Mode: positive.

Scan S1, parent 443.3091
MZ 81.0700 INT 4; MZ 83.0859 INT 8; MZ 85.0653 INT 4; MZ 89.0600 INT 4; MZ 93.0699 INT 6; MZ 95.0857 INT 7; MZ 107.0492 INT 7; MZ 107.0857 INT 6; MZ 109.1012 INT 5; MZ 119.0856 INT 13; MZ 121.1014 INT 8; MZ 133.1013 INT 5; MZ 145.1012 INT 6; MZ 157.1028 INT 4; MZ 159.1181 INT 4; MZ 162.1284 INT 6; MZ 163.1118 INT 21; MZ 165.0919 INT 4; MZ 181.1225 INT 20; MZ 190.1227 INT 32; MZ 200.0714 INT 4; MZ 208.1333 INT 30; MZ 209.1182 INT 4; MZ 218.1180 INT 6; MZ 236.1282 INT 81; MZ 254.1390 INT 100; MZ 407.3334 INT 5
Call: Small ions: 163.1118 C11H15O+, 162.1284 C11H16N+, 145.1012 C11H13+, 133.1013 C10H13+, 121.1014 C9H13+, 119.0856 C9H11+, 107.0857 C8H11+, 107.0492 C7H7O+, 95.0857 C7H11+, 93.0699 C7H9+, 83.0859 C6H11+. Retention 314 s.

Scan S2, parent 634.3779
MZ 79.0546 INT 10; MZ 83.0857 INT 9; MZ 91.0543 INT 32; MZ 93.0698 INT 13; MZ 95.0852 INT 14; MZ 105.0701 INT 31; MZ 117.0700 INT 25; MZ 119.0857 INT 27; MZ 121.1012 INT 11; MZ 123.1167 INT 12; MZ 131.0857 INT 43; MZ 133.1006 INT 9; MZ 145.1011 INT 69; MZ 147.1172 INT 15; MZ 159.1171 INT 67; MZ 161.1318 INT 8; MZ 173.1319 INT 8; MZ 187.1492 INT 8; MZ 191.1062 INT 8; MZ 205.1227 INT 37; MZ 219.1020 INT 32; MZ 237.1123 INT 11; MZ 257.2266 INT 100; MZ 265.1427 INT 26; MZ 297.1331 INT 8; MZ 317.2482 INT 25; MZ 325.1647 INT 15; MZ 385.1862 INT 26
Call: Candidate ion formulas, none certain: C31H56NO12+, score 0.13. Small ions: 173.1319 C13H17+, 159.1171 C12H15+, 147.1172 C11H15+, 145.1011 C11H13+, 133.1006 C10H13+, 131.0857 C10H11+, 123.1167 C9H15+, 121.1012 C9H13+, 119.0857 C9H11+, 117.0700 C9H9+, 105.0701 C8H9+, 95.0852 C7H11+, 93.0698 C7H9+, 91.0543 C7H7+, 83.0857 C6H11+, 79.0546 C6H7+. Commonly read as 91.0543 (benzyl or tropylium), though other structures fit. Retention 327 s.

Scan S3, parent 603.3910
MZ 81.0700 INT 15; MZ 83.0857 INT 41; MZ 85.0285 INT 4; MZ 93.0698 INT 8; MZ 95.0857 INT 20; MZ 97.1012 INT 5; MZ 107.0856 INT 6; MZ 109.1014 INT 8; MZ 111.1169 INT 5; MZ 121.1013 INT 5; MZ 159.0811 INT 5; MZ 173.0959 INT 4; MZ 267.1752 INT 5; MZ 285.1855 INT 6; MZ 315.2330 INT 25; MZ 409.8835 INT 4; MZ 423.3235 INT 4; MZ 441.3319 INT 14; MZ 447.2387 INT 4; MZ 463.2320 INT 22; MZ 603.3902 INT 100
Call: Ion formula probably C35H55O8+. Confidence 0.65. Retention 312 s.
Peaks: 603.3902 = C35H55O8+ (precursor); 463.2320 = C25H35O8+; 447.2387 = C25H35O7+; 315.2330 = C21H31O2+; 285.1855 = C19H25O2+; 267.1752 = C19H23O+; 173.0959 = C12H13O+; 159.0811 = C11H11O+; 121.1013 = C9H13+; 111.1169 = C8H15+; 109.1014 = C8H13+; 107.0856 = C8H11+; 97.1012 = C7H13+; 95.0857 = C7H11+; 93.0698 = C7H9+; 85.0285 = C4H5O2+; 83.0857 = C6H11+; 81.0700 = C6H9+

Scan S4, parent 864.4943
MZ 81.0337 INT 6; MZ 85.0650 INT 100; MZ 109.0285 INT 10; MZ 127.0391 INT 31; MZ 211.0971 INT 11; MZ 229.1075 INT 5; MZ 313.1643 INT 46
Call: Small ions: 127.0391 C6H7O3+, 109.0285 C6H5O2+, 85.0650 C5H9O+, 81.0337 C5H5O+. Retention 342 s.

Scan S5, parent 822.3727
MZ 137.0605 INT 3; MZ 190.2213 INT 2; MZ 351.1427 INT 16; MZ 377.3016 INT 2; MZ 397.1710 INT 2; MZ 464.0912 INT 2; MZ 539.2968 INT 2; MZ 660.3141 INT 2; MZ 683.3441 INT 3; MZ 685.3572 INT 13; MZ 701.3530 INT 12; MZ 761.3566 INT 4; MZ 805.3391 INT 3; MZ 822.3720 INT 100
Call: Ion formula probably C39H61NNaO14S+. Another ion of the same compound would help confirm this. Confidence 0.73. Retention 162 s.
Peaks: 822.3720 = C39H61NNaO14S+ (precursor); 761.3566 = C38H58NaO12S+; 464.0912 = C19H21NaO12+•; 397.1710 = C16H29O11+; 377.3016 = C22H42NaO3+; 137.0605 = C8H9O2+

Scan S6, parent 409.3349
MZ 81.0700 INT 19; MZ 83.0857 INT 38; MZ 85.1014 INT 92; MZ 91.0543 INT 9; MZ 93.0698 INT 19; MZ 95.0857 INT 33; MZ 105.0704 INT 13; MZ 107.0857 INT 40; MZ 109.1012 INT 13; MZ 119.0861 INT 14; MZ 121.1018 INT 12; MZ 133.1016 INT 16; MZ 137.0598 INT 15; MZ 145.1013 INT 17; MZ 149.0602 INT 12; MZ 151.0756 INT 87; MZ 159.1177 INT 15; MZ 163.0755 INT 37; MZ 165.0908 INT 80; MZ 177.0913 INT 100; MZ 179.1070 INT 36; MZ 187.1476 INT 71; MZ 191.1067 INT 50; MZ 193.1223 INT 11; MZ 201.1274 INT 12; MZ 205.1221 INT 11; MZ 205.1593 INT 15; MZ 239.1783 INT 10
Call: Small ions: 159.1177 C12H15+, 145.1013 C11H13+, 133.1016 C10H13+, 121.1018 C9H13+, 119.0861 C9H11+, 109.1012 C8H13+, 107.0857 C8H11+, 105.0704 C8H9+, 95.0857 C7H11+, 93.0698 C7H9+, 91.0543 C7H7+, 85.1014 C6H13+, 83.0857 C6H11+, 81.0700 C6H9+. Retention 347 s.

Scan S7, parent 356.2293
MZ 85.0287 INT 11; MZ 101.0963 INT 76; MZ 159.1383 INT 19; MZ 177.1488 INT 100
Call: Likely formula C15H30O8 ([M+NH4]+, ion C15H34NO8+). Confidence 0.72. Retention 143 s.
Peaks: 177.1488 = C9H21O3+; 159.1383 = C9H19O2+; 101.0963 = C6H13O+; 85.0287 = C4H5O2+

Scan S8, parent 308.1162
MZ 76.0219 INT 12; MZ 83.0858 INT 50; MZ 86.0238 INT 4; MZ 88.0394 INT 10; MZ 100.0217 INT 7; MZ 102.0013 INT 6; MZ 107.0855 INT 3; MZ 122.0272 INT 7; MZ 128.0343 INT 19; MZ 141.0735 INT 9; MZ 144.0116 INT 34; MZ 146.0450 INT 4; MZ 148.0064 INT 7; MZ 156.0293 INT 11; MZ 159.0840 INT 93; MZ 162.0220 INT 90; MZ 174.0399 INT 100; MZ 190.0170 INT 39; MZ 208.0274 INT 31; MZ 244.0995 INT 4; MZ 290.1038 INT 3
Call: Ion formula probably C12H22NO6S+. Confidence 0.59. Retention 140 s.
Peaks: 208.0274 = C6H10NO5S+; 190.0170 = C6H8NO4S+; 174.0399 = C6H8NO5+; 162.0220 = C5H8NO3S+; 159.0840 = C8H15OS+; 156.0293 = C6H6NO4+; 148.0064 = C4H6NO3S+; 146.0450 = C5H8NO4+; 144.0116 = C5H6NO2S+; 141.0735 = C8H13S+; 128.0343 = C5H6NO3+; 122.0272 = C3H8NO2S+; 102.0013 = C3H4NOS+; 100.0217 = C4H6NS+; 88.0394 = C3H6NO2+; 83.0858 = C6H11+; 76.0219 = C2H6NS+

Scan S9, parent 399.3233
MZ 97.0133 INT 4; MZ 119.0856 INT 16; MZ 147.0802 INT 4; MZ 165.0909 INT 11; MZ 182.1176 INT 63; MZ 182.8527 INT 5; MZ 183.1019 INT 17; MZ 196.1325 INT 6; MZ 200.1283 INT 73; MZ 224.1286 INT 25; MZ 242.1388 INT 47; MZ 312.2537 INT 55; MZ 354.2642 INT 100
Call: Candidate ion formulas, none certain: C22H43N2O4+, score 0.70. Top candidate: [M+H]+ of C22H42N2O4. If C22H43N2O4+: assigned ions: 354.2642 C20H36NO4+, 312.2537 C18H34NO3+, 242.1388 C12H20NO4+, 200.1283 C10H18NO3+, 196.1325 C11H18NO2+, 183.1019 C10H15O3+, 182.1176 C10H16NO2+, 165.0909 C10H13O2+, 147.0802 C10H11O+, 119.0856 C9H11+. Mass differences fit C2H7N to 354.2642. Retention 312 s.

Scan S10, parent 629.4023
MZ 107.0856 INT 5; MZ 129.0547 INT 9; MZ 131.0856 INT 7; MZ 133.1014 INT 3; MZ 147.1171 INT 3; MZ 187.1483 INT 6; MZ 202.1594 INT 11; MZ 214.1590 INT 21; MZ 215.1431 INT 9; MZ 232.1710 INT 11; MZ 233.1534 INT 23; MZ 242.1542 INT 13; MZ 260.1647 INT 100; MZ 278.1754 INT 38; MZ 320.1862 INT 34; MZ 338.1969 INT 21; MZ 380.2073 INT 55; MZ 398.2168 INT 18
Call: Candidate ion formulas, none certain: C32H57N2O10+, score 0.52. If C32H57N2O10+: peaks explained: 398.2168 C20H32NO7+, 380.2073 C20H30NO6+, 338.1969 C18H28NO5+, 320.1862 C18H26NO4+, 278.1754 C16H24NO3+, 260.1647 C16H22NO2+, 242.1542 C16H20NO+, 233.1534 C15H21O2+, 215.1431 C15H19O+, 214.1590 C15H20N+, 202.1594 C14H20N+, 187.1483 C14H19+, 131.0856 C10H11+, 129.0547 C6H9O3+, 107.0856 C8H11+. Retention 328 s.

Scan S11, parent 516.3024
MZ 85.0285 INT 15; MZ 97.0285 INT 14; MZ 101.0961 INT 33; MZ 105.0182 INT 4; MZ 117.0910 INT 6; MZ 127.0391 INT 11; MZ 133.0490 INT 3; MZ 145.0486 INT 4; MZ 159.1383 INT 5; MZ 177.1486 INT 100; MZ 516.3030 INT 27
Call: Likely formula C22H42O12 ([M+NH4]+, ion C22H46NO12+). Confidence 0.87. Retention 135 s.
Peaks: 516.3030 = C22H46NO12+ (precursor); 177.1486 = C9H21O3+; 159.1383 = C9H19O2+; 127.0391 = C6H7O3+; 117.0910 = C6H13O2+; 101.0961 = C6H13O+; 97.0285 = C5H5O2+; 85.0285 = C4H5O2+

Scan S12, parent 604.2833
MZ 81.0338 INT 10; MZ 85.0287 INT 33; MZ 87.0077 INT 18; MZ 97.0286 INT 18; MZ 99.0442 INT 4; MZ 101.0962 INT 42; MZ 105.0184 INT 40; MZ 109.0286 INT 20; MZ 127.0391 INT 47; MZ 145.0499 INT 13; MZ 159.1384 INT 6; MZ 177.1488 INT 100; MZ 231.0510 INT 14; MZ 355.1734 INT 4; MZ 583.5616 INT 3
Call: Ion formula probably C24H46NO16+. Confidence 0.61. Retention 153 s.
Peaks: 231.0510 = C9H11O7+; 177.1488 = C9H21O3+; 159.1384 = C9H19O2+; 145.0499 = C6H9O4+; 127.0391 = C6H7O3+; 109.0286 = C6H5O2+; 105.0184 = C3H5O4+; 101.0962 = C6H13O+; 99.0442 = C5H7O2+; 97.0286 = C5H5O2+; 87.0077 = C3H3O3+; 85.0287 = C4H5O2+; 81.0338 = C5H5O+

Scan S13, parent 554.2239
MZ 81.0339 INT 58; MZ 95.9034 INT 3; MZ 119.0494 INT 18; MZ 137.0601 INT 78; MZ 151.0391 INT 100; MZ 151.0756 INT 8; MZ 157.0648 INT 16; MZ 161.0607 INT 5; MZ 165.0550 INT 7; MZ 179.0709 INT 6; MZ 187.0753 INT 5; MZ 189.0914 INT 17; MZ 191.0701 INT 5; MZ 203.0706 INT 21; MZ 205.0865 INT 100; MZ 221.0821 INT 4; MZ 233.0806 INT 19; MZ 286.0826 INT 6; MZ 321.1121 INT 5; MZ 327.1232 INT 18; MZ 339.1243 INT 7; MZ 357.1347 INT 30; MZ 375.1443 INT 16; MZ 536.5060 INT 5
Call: Tentatively COc1cc(C2OCC(C(=O)c3ccc(OC4OC(CO)C(O)C(O)C4O)c(OC)c3)C2CO)ccc1O or a related isomer (C26H32O12, [M+NH4]+). Likely class: Lignan glycosides. Confidence 0.50. Retention 141 s.
Ranked candidates for C26H32O12 [M+NH4]+: 1-Hydroxypinoresinol 1-O-glucoside, COc1cc(C2OCC3(OC4OC(CO)C(O)C(O)C4O)C(c4ccc(O)c(OC)c4)OCC23)ccc1O 0.28; COc1cc(C2OCC(C(=O)c3ccc(OC4OC(CO)C(O)C(O)C4O)c(OC)c3)C2CO)ccc1O 0.10; 4beta-[(beta-glucopyranosyl)hydroxy]-pinoresinol, COc1cc(C2OC(OC3OC(CO)C(O)C(O)C3O)C3C(c4ccc(O)c(OC)c4)OCC23)ccc1O 0.04; COc1cc(C(=O)C2COC(c3ccc(OC4OC(CO)C(O)C(O)C4O)c(OC)c3)C2CO)ccc1O 0.04; not listed 0.54
Peaks: 375.1443 = C20H23O7+; 357.1347 = C20H21O6+; 327.1232 = C19H19O5+; 233.0806 = C13H13O4+; 221.0821 = C12H13O4+; 205.0865 = C12H13O3+; 203.0706 = C12H11O3+; 191.0701 = C11H11O3+; 189.0914 = C12H13O2+; 187.0753 = C12H11O2+; 179.0709 = C10H11O3+; 165.0550 = C9H9O3+; 161.0607 = C10H9O2+; 157.0648 = C11H9O+; 151.0756 = C9H11O2+; 151.0391 = C8H7O3+; 137.0601 = C8H9O2+; 119.0494 = C8H7O+; 81.0339 = C5H5O+

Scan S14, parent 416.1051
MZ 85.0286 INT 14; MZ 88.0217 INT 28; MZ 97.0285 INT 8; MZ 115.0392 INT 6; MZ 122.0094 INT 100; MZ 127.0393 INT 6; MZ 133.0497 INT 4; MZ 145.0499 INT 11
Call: Likely formula C14H25NO9S2 ([M+H]+, ion C14H26NO9S2+). Likely class: Organooxygen compounds. Confidence 0.72. Retention 58 s.
Peaks: 145.0499 = C6H9O4+; 127.0393 = C6H7O3+; 115.0392 = C5H7O3+; 97.0285 = C5H5O2+; 88.0217 = C3H6NS+; 85.0286 = C4H5O2+

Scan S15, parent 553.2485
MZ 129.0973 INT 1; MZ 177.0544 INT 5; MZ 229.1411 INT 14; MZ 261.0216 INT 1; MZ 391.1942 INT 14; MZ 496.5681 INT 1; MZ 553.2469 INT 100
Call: Candidate ion formulas, none certain: C22H42NaO14+, score 0.10. Mass differences fit C6H10O5 to 391.1942, C12H20O10 to 229.1411. Retention 121 s.

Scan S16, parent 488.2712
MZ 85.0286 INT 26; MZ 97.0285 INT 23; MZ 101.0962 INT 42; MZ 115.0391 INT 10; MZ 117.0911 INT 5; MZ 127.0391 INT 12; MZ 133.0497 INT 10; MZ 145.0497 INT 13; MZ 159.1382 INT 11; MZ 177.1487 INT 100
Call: Ion formula probably C20H42NO12+. Confidence 0.70. Retention 137 s.
Peaks: 177.1487 = C9H21O3+; 159.1382 = C9H19O2+; 145.0497 = C6H9O4+; 133.0497 = C5H9O4+; 127.0391 = C6H7O3+; 117.0911 = C6H13O2+; 115.0391 = C5H7O3+; 101.0962 = C6H13O+; 97.0285 = C5H5O2+; 85.0286 = C4H5O2+

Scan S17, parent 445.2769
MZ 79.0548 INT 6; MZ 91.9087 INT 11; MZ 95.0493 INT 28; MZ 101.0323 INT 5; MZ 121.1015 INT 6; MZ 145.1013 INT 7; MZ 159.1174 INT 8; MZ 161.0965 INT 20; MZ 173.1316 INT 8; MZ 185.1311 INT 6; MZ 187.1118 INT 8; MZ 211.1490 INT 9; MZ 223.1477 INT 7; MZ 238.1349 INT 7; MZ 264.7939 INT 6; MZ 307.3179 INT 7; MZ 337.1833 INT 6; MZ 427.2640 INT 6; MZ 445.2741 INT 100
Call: Ion formula probably C30H37O3+. This scan alone may not settle the call. Confidence 0.71. Retention 223 s.
Peaks: 445.2741 = C30H37O3+ (precursor); 427.2640 = C30H35O2+; 238.1349 = C17H18O+•; 223.1477 = C17H19+; 211.1490 = C16H19+; 187.1118 = C13H15O+; 161.0965 = C11H13O+; 159.1174 = C12H15+; 145.1013 = C11H13+; 121.1015 = C9H13+; 95.0493 = C6H7O+; 79.0548 = C6H7+

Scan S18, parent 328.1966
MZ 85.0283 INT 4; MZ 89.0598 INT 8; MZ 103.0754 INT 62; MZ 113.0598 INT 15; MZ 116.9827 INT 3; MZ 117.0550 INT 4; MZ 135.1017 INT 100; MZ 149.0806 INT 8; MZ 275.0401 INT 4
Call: Candidate ion formulas, none certain: C13H30NO8+, score 0.84. If C13H30NO8+: assigned ions: 149.0806 C6H13O4+, 135.1017 C6H15O3+, 117.0550 C5H9O3+, 113.0598 C6H9O2+, 103.0754 C5H11O2+, 89.0598 C4H9O2+, 85.0283 C4H5O2+. Retention 42 s.

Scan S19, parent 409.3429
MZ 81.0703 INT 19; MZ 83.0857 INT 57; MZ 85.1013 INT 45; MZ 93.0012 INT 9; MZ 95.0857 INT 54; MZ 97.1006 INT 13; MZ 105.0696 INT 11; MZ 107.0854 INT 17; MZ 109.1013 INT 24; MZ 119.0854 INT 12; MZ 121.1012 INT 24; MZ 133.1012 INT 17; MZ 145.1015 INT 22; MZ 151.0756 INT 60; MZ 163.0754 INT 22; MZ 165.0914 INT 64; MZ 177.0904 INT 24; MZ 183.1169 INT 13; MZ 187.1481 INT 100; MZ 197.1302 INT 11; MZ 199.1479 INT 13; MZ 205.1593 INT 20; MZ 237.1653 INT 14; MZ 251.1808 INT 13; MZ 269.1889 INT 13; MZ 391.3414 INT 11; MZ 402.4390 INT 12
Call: Small ions: 145.1015 C11H13+, 133.1012 C10H13+, 121.1012 C9H13+, 119.0854 C9H11+, 109.1013 C8H13+, 107.0854 C8H11+, 105.0696 C8H9+, 97.1006 C7H13+, 95.0857 C7H11+, 85.1013 C6H13+, 83.0857 C6H11+, 81.0703 C6H9+. Retention 348 s.

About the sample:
Source: Cucumis melo
Instrument: Q Exactive
Material: root
Treatment: Bacillus FZB42
Title: bacterized plants
MassIVE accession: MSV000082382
